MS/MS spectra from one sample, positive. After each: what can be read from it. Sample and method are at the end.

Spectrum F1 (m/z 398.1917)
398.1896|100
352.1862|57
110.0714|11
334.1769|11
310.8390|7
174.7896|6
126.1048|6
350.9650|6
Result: Neutral losses: CH2O2 to 352.1862, CH2O2 + H2O to 334.1769. Ranked ion formulas (unconfirmed): C18H28N3O7+ (score 0.72, explains 59%). Top candidate: [M+H]+ of C18H27N3O7. If C18H28N3O7+: assigned ions: 352.1862 C17H26N3O5+, 334.1769 C17H24N3O4+, 110.0714 C5H8N3+. Eluted at 136 s.

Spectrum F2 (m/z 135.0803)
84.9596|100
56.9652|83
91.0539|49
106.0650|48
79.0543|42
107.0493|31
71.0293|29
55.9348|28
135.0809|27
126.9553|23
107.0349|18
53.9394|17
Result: Tentative composition C9H11O+. Possibly formed in the source. Eluted at 144 s.

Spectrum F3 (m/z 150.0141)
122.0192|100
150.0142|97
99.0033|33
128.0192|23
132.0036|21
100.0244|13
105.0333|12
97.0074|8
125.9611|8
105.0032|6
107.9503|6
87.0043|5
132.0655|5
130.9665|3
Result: Neutral losses: H2O to 132.0036, CO to 122.0192. Eluted at 155 s.

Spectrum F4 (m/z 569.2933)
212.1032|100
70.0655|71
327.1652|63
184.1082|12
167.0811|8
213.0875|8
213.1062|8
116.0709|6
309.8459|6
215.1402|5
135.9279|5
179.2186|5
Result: Low-mass fragments fit 167.0811 C8H11N2O2+, 116.0709 C5H10NO2+, 70.0655 C4H8N+. Possible markers: 70.0655 (proline immonium). Eluted at 160 s.

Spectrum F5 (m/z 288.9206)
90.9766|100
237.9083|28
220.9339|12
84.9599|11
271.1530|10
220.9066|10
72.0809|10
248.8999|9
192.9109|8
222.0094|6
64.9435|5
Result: Reads as inorganic or metal-containing ion. Eluted at 164 s.

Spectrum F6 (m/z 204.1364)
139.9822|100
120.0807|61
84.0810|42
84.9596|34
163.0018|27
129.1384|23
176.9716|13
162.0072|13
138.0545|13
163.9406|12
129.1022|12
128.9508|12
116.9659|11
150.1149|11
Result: Low-mass fragments fit 120.0807 C8H10N+, 84.0810 C5H10N+. Possible markers: 120.0807 (phenylalanine immonium), 84.0810 (lysine or pipecolate immonium). Eluted at 170 s.

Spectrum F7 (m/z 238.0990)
124.0757|100 C7H10NO+
112.0391|31
238.0993|23 precursor
126.0915|21 C7H12NO+ (piece *C1(NC)CCCCC1=O)
125.0153|19 C7H6Cl+ chlorobenzyl
220.0889|18 C13H15ClN+ loss of H2O
125.0792|16
179.0623|14 C11H12Cl+ loss of C2H5NO
207.0571|14 C12H12ClO+ loss of CH5N
96.0807|5 C6H10N+
138.0914|4 C8H12NO+
163.0309|3
149.0605|3
81.0698|2
Result: [M+H]+ of C13H16ClNO, probably Ketamine, CNC1(c2ccccc2Cl)CCCCC1=O. This scan alone may not settle the call. Eluted at 174 s.
Candidates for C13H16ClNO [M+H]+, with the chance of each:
- Ketamine, CNC1(c2ccccc2Cl)CCCCC1=O, p=0.84
- something else, p=0.16

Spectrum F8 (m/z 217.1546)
217.1546|100 precursor
85.0397|78 C3H5N2O+
142.1226|78 C8H16NO+ loss of C2H5NO2
176.9722|46
87.0554|42 C3H7N2O+
114.1275|38 C7H16N+
99.0805|33 C6H11O+
71.0857|32 C5H11+
60.0447|30 C2H6NO+
194.9439|28
87.0440|28 C4H7O2+
157.0260|26
158.0811|26 C7H12NO3+ loss of C3H9N
107.0856|16 C8H11+
Result: Likely formula C10H20N2O3 ([M+H]+, ion C10H21N2O3+). This scan alone may not settle the call. Eluted at 180 s.

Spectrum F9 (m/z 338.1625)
126.0219|100 C2H8NO3S+
149.1325|47 C11H17+
93.0699|24 C7H9+
177.1276|17 C12H17O+
195.1384|15 C12H19O2+
107.0856|15 C8H11+
81.0702|13 C6H9+
135.1165|12 C10H15+
320.1517|11 C14H26NO5S+ loss of H2O
79.0541|6 C6H7+
196.0969|6
71.0859|5 C5H11+
121.1011|5 C9H13+
214.1070|4 C10H16NO4+
Result: Likely formula C14H27NO6S ([M+H]+, ion C14H28NO6S+). Eluted at 184 s.

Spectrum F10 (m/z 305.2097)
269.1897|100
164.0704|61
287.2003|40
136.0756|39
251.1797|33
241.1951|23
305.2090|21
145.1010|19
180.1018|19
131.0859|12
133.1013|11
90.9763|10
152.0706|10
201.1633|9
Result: Neutral losses: H2O to 287.2003, 2 H2O to 269.1897. Low-mass fragments fit 145.1010 C11H13+, 133.1013 C10H13+, 131.0859 C10H11+. Eluted at 184 s.

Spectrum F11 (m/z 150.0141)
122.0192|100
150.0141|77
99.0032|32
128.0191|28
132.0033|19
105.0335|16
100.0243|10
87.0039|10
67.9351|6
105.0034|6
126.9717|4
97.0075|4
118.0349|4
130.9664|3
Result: Neutral losses: H2O to 132.0033, CO to 122.0192. Eluted at 186 s.

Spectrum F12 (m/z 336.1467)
175.1115|100 C12H15O+
147.1168|96 C11H15+
126.0219|88 C2H8NO3S+
193.1222|75 C12H17O2+
300.1252|75
133.1010|73 C10H13+
164.0704|46 C9H10NO2+
318.1374|46 C14H24NO5S+ loss of H2O
157.1012|15 C12H13+
336.1468|13 precursor
166.0858|13 C9H12NO2+
126.0916|12 C7H12NO+
182.0811|11 C9H12NO3+
131.0858|11 C10H11+
Result: Tentative composition C14H26NO6S+. Eluted at 195 s.

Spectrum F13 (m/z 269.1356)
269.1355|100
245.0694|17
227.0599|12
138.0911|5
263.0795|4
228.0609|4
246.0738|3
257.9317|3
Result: The ion is C12H22NaO5+. This ion alone may not settle the call. Eluted at 195 s.

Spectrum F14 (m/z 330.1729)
107.0855|100 C8H11+
149.1324|81 C11H17+
205.1590|61 C14H21O+
95.0855|40 C7H11+
187.1479|39 C14H19+
121.1014|38 C9H13+
126.0219|33
109.1013|29 C8H13+
93.0698|27 C7H9+
147.1167|25 C11H15+
149.0966|25 C10H13O+
208.0641|24 C7H14NO4S+
81.0701|23 C6H9+
163.1119|17 C11H15O+
Result: Tentative composition C16H28NO4S+. The call may need more than this one scan. Eluted at 212 s.

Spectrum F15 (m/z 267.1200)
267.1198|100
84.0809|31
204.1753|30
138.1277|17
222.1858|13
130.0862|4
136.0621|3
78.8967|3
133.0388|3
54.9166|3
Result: Low-mass fragments fit 136.0621 C5H6N5+, 130.0862 C6H12NO2+, 84.0809 C5H10N+. Possible markers: 84.0809 (lysine or pipecolate immonium). Eluted at 212 s.

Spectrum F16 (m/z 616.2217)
148.0038|100
518.2546|20 C26H41NNaO6S+ loss of H2O4S
411.2496|12 C24H36NaO4+
536.2658|9 C26H43NNaO7S+ loss of SO3
393.2401|9
500.2438|9
519.2600|4
375.2301|3
537.2662|3
412.2527|1
Result: Likely formula C26H43NO10S2 ([M+Na]+, ion C26H43NNaO10S2+). Class: Steroids and steroid derivatives. Eluted at 216 s.
Candidates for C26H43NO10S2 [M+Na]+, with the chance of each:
- CC(CCC(=O)NCCS(=O)(=O)O)C1CCC2C3C(=O)CC4CC(OS(=O)(=O)O)CCC4(C)C3CC(O)C12C (in silico), p=0.13
- something else, p=0.87

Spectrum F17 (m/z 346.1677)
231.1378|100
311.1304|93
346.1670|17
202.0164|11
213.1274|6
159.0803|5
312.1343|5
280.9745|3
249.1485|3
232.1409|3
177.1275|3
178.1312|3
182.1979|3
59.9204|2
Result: Neutral losses: H2O + NH3 to 311.1304. Ranked ion formulas (unconfirmed): C16H28NO5S+ (score 0.69, explains 73%); C19H25ClN3O+ (score 0.31, explains 69%). Top candidate: [M+H]+ of C16H27NO5S. If C16H28NO5S+: main product ions: 311.1304 C16H23O4S+, 231.1378 C15H19O2+, 213.1274 C15H17O+, 202.0164 C7H8NO4S+, 159.0803 C11H11O+. Eluted at 217 s.

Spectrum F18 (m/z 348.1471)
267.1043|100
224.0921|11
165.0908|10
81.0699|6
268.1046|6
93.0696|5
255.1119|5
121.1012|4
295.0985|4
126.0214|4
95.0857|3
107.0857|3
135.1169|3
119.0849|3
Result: Low-mass fragments fit 81.0699 C6H9+. Ranked ion formulas (unconfirmed): C15H26NO6S+ (score 0.26, explains 70%). Eluted at 223 s.

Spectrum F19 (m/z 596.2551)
462.2671|100
126.0219|84 C2H8NO3S+
337.2521|74 C24H33O+
319.2416|36 C24H31+
209.1324|31 C16H17+
227.1432|28 C16H19O+
208.0637|25 C7H14NO4S+
199.1480|16 C15H19+
213.1637|15 C16H21+
463.2703|15
159.1168|12 C12H15+
227.1783|12
338.2555|11
241.1949|9 C18H25+
Result: The ion is C26H46NO10S2+. Eluted at 223 s.

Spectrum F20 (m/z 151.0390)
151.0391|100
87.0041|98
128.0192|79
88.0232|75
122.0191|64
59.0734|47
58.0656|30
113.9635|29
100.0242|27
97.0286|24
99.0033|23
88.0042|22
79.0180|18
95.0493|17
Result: The ion is C8H7O3+. Possibly formed in the source. Much of the strong signal is not assigned to this ion. Eluted at 236 s.

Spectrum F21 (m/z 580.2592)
126.0220|100 C2H8NO3S+
464.2829|84
148.0037|37
339.2679|34 C24H35O+
321.2568|27 C24H33+
215.1794|21 C16H23+
121.1012|18 C9H13+
107.0857|17 C8H11+
135.1167|17 C10H15+
208.0642|9 C7H14NO4S+
538.2524|9
211.1473|8 C16H19+
81.0701|8 C6H9+
229.1586|8 C16H21O+
Result: Tentatively taurodeoxycholic acid 3-sulfate, CC(CCC(=O)NCCS(=O)(=O)O)C1CCC2C3CCC4CC(OS(=O)(=O)O)CCC4(C)C3CC(O)C12C (C26H45NO9S2, [M+H]+). Eluted at 250 s.
Candidates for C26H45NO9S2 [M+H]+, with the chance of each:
- taurodeoxycholic acid 3-sulfate, CC(CCC(=O)NCCS(=O)(=O)O)C1CCC2C3CCC4CC(OS(=O)(=O)O)CCC4(C)C3CC(O)C12C, p=0.55
- Taurochenodeoxycholic acid 7-sulfate, CC(CCC(=O)NCCS(=O)(=O)O)C1CCC2C3C(OS(=O)(=O)O)CC4CC(O)CCC4(C)C3CCC12C, p=0.04
- something else, p=0.41

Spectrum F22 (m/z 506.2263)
506.2262|100 precursor
202.0838|49 C10H13NNaO2+
372.2621|45
313.1512|40 C15H23NO6+•
216.0631|22 C10H11NNaO3+
371.2591|16
337.1519|15 C18H22N2NaO3+
217.0710|14 C9H13O6+
373.2646|13
354.2509|12
146.0582|8 C7H9NNaO+
353.2484|7 C24H33O2+
188.0678|6 C9H11NNaO2+
173.0813|5 C8H13O4+
Result: Likely formula C26H33N3O6 ([M+Na]+, ion C26H33N3NaO6+). Eluted at 253 s.

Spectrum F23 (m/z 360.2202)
247.1697|100 C16H23O2+
343.1937|73 C18H31O4S+ loss of NH3
95.0855|54 C7H11+
223.1692|41 C14H23O2+
81.0700|36 C6H9+
229.1584|31 C16H21O+
211.1479|30 C16H19+
279.1403|29
131.0854|28 C10H11+
187.1482|28 C14H19+
360.2201|27 precursor
237.1854|26 C15H25O2+
172.0063|24 C6H6NO3S+
201.1646|24 C15H21+
Result: Tentative composition C18H34NO4S+. Eluted at 260 s.

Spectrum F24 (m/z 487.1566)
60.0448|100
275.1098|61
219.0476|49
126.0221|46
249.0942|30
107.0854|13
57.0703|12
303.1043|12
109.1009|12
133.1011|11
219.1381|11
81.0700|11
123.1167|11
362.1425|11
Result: Ranked ion formulas (unconfirmed): C21H31N2O7S2+ (score 0.56, explains 100%). If C21H31N2O7S2+: assigned ions: 362.1425 C19H24NO4S+, 275.1098 C16H19O2S+, 249.0942 C14H17O2S+, 219.1381 C14H19O2+, 219.0476 C12H11O2S+, 133.1011 C10H13+, 126.0221 C2H8NO3S+, 123.1167 C9H15+, 109.1009 C8H13+, 107.0854 C8H11+, 81.0700 C6H9+, 60.0448 C2H6NO+, 57.0703 C4H9+. Eluted at 262 s.

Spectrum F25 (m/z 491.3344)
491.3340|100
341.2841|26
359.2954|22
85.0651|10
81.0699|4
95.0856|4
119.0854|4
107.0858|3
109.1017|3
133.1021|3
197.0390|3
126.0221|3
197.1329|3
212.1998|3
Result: Low-mass fragments fit 119.0854 C9H11+, 109.1017 C8H13+, 107.0858 C8H11+, 95.0856 C7H11+, 85.0651 C5H9O+, 81.0699 C6H9+. Eluted at 266 s.

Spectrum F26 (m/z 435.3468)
399.3263|100 C27H43O2+ loss of 2 H2O
145.1010|21 C11H13+
417.3377|20 C27H45O3+ loss of H2O
381.3156|19 C27H41O+ loss of 3 H2O
400.3295|19
109.1013|17 C8H13+
159.1168|16 C12H15+
213.1640|15 C16H21+
95.0855|13 C7H11+
255.2106|13
227.1793|12 C17H23+
107.0858|12 C8H11+
81.0700|12 C6H9+
241.1940|12
Result: [M+H-H2O]+ of C27H48O5; probably Latimerol, CC(CCCC(CO)CO)C1CCC2C3C(O)CC4CC(O)CCC4(C)C3CC(O)C12C or a near isomer. Class: Steroids and steroid derivatives. Eluted at 268 s.

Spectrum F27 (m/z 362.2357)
249.1846|100 C16H25O2+
345.2102|78 C18H33O4S+ loss of NH3
257.1576|52 C14H25O2S+
285.2084|39
221.1895|36 C15H25O+
203.1788|33 C15H23+
301.1535|32
121.1012|30 C9H13+
299.1669|26 C16H27O3S+ loss of C2H9NO
93.0699|25 C7H9+
135.1167|23 C10H15+
362.2359|23 precursor
147.1168|22 C11H15+
107.0856|22 C8H11+
Result: Tentative composition C18H36NO4S+. Eluted at 273 s.

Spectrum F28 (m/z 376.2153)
251.2005|100 C16H27O2+
126.0220|40 C2H8NO3S+
357.2699|18
81.0700|18 C6H9+
109.1012|16 C8H13+
95.0856|15 C7H11+
376.2148|15 precursor
335.1880|13 C16H31O5S+ loss of C2H3N
121.1011|13 C9H13+
123.1166|11 C9H15+
252.2039|10
135.1168|8 C10H15+
67.0546|8 C5H7+
107.0852|8 C8H11+
Result: Tentatively the lipid FA 16:2;O amide of taurine (C18H33NO5S, [M+H]+). Eluted at 295 s.

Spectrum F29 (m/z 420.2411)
126.0219|100 C2H8NO3S+
384.2204|35 C20H34NO4S+ loss of 2 H2O
277.2147|33
121.1013|30 C9H13+
402.2302|28 C20H36NO5S+ loss of H2O
135.1167|23 C10H15+
81.0699|18 C6H9+
95.0855|14 C7H11+
67.0546|13 C5H7+
385.2733|8
119.0855|8 C9H11+
93.0700|7 C7H9+
367.2610|6
109.1009|5 C8H13+
Result: Likely formula C20H37NO6S ([M+H]+, ion C20H38NO6S+). Eluted at 302 s.

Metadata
Sample origin: Mus musculus
Acquired on: Q Exactive
Preparation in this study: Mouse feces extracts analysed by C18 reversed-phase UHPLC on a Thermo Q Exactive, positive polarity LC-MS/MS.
Run details: material: feces; medium: high-fat diet
Dataset: SEED - Fpr1
Keywords: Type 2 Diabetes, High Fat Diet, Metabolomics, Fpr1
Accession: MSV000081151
